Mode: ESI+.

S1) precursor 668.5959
- 668.596/100.0 precursor
- 264.269/6.3 C18H34N+
- 60.045/6.2 C2H6NO+
- 311.295/6.0 C20H39O2+
- 57.070/5.9 C4H9+
- 282.280/3.4 C18H36NO+
- 95.086/2.9 C7H11+
- 283.263/2.4 C18H35O2+
- 109.101/2.4 C8H13+
- 81.070/2.3 C6H9+
ID: Probably Cer 42:3;O2, C42H79NO3, as [M+Na]+. This ion alone may not settle the call. (p = 0.88). RT = 6.6 min

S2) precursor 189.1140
- 189.114/100.0 precursor
- 148.087/39.4 C8H10N3+
- 149.082/28.6 C7H9N4+
- 172.087/27.7 C10H10N3+
- 173.083/18.0 C9H9N4+
- 121.967/10.6
- 107.061/10.1 C6H7N2+
- 108.056/8.4 C5H6N3+
- 149.072/7.8
- 149.108/6.4 C9H13N2+
ID: Ion formula probably C10H13N4+. This spectrum alone may not be enough to confirm it. (p = 0.78). RT = 6.6 min

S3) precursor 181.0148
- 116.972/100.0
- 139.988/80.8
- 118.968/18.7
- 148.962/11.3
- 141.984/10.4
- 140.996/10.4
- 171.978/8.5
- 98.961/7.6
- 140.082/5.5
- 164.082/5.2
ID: Reads as inorganic or metal-containing ion. (p = 0.80). RT = 6.6 min

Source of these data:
Species: Mus musculus
MS platform: Q Exactive
Study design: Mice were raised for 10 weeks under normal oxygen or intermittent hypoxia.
Run details: material: aorta
Study: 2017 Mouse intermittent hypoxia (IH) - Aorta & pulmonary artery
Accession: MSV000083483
